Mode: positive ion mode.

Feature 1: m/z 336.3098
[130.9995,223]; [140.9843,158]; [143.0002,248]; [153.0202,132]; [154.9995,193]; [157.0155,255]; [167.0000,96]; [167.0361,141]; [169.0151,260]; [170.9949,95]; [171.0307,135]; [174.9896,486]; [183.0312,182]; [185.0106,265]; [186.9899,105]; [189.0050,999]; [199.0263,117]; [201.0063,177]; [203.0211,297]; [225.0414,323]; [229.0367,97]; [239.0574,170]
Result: Best ion formula, uncertain: C18H42NO4+. This scan alone may not settle the call. Much of the strong signal is not assigned to this ion. Retention 5.9 min.

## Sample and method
Sample origin: Solanum tuberosum
Instrument: Orbitrap
Material: tuber skin (periderm)
Extract: methanol with 1% acetic acid
